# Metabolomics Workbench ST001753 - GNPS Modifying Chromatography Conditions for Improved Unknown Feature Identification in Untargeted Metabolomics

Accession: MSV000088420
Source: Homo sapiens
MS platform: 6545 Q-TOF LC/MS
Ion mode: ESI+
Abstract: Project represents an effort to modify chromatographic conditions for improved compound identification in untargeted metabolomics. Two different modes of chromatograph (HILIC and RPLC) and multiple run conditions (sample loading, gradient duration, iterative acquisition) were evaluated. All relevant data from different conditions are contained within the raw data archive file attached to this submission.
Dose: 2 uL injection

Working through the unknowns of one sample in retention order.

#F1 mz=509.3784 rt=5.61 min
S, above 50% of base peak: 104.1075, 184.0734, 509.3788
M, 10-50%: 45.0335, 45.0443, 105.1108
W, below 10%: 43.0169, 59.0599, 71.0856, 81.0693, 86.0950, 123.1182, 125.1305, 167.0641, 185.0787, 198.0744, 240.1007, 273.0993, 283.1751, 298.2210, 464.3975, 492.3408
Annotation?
Low-mass fragments fit 104.1075 C5H14NO+, 81.0693 C6H9+, 59.0599 C2H7N2+, 45.0335 C2H5O+. Possible markers: 104.1075 (choline).

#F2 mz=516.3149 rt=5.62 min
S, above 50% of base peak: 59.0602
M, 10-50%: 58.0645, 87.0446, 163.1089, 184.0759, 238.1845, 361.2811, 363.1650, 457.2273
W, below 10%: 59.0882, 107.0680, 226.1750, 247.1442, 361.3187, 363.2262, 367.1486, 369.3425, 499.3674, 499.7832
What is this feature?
Low-mass fragments fit 87.0446 C4H7O2+, 59.0602 C2H7N2+, 58.0645 C3H8N+.

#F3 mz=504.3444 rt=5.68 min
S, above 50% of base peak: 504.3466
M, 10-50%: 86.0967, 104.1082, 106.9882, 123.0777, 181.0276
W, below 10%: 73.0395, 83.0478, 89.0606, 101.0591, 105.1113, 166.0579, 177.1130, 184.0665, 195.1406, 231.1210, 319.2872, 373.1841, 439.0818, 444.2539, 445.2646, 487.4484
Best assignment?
Low-mass fragments fit 89.0606 C4H9O2+, 86.0967 C5H12N+, 73.0395 C2H5N2O+. Possible markers: 89.0606 (polyethylene glycol unit), 86.0967 (leucine or isoleucine immonium).

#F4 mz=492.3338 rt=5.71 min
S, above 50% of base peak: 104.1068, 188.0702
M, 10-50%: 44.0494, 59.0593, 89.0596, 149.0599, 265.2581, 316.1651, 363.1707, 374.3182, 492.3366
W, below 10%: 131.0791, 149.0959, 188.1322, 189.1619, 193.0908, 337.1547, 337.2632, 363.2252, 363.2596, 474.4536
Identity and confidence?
Low-mass fragments fit 104.1068 C5H14NO+, 89.0596 C4H9O2+, 59.0593 C2H7N2+, 44.0494 C2H6N+. Possible markers: 104.1068 (choline), 89.0596 (polyethylene glycol unit).

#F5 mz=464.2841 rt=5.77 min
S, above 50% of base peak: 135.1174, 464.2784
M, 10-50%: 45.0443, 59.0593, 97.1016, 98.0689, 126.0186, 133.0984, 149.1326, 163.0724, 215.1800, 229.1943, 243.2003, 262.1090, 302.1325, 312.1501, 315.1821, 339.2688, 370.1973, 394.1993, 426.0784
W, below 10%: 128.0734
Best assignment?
Low-mass fragments fit 149.1326 C11H17+, 135.1174 C10H15+, 126.0186 C5H4NO3+, 97.1016 C7H13+, 59.0593 C2H7N2+.

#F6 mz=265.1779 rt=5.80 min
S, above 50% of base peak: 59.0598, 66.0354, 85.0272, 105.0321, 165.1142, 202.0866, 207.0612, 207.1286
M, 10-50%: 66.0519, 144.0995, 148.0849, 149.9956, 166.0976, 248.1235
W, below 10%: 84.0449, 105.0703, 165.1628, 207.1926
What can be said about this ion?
Low-mass fragments fit 59.0598 C2H7N2+.

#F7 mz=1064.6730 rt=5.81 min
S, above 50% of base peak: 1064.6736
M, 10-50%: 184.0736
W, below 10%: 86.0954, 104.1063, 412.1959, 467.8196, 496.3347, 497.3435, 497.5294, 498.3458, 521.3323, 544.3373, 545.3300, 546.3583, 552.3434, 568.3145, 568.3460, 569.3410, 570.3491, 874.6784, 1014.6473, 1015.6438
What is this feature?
Low-mass fragments fit 104.1063 C5H14NO+, 86.0954 C5H12N+. Possible markers: 104.1063 (choline).

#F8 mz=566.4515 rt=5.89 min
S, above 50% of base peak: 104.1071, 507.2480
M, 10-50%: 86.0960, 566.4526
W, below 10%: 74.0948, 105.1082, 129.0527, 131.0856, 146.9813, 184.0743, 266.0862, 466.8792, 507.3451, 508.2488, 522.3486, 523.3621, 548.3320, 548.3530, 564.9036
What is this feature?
Low-mass fragments fit 104.1071 C5H14NO+, 86.0960 C5H12N+. Possible markers: 104.1071 (choline).

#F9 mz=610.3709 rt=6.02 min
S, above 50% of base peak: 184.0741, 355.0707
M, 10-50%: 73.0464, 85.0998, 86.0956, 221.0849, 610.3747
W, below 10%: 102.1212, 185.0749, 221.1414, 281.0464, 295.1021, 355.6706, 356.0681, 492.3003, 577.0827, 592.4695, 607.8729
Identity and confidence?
Ion formula probably C29H57NO10P+. Likely class: Glycerophospholipids.

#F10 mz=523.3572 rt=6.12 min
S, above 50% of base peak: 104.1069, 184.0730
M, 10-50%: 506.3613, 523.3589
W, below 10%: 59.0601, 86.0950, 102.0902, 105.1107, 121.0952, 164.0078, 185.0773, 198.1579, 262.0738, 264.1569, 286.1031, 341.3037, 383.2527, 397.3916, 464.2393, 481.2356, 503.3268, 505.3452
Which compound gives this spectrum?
Low-mass fragments fit 104.1069 C5H14NO+, 59.0601 C2H7N2+. Possible markers: 104.1069 (choline).

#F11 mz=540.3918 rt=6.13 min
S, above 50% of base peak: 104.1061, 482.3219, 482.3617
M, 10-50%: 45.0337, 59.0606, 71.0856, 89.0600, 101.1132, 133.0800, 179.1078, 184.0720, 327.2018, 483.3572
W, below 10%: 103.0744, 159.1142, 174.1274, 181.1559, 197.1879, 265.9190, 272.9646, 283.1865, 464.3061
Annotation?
Low-mass fragments fit 104.1061 C5H14NO+, 89.0600 C4H9O2+, 71.0856 C5H11+, 59.0606 C2H7N2+, 45.0337 C2H5O+. Possible markers: 104.1061 (choline), 89.0600 (polyethylene glycol unit).

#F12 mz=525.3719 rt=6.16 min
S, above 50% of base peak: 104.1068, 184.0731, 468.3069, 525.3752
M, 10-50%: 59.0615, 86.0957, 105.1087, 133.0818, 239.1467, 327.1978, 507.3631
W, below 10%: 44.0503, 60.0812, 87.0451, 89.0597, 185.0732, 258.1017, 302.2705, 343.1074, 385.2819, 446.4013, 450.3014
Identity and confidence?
Neutral losses: H2O to 507.3631. Low-mass fragments fit 104.1068 C5H14NO+, 86.0957 C5H12N+, 59.0615 C2H7N2+, 44.0503 C2H6N+. Possible markers: 104.1068 (choline).

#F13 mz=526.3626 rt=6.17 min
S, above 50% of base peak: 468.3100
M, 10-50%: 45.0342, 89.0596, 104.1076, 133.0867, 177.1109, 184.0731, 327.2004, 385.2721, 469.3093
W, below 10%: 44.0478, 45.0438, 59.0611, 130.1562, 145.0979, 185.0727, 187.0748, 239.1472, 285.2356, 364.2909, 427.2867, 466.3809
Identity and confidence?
Low-mass fragments fit 104.1076 C5H14NO+, 89.0596 C4H9O2+, 59.0611 C2H7N2+, 45.0342 C2H5O+. Possible markers: 104.1076 (choline), 89.0596 (polyethylene glycol unit).

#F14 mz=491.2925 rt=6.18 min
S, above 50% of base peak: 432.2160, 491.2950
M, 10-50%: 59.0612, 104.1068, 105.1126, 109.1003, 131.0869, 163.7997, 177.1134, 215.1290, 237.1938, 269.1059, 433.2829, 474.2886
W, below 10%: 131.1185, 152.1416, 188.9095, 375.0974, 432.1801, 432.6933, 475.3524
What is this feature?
Neutral losses: C3H9N to 432.2160. Low-mass fragments fit 105.1126 C3H13N4+, 104.1068 C5H14NO+, 59.0612 C2H7N2+. Possible markers: 104.1068 (choline).

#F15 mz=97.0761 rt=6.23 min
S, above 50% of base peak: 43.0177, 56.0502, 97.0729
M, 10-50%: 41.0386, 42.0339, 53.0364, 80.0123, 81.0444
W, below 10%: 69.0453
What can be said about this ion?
Neutral losses: C2H4 to 69.0453. Low-mass fragments fit 81.0444 C4H5N2+, 69.0453 C3H5N2+, 56.0502 C3H6N+, 42.0339 C2H4N+, 41.0386 C3H5+.
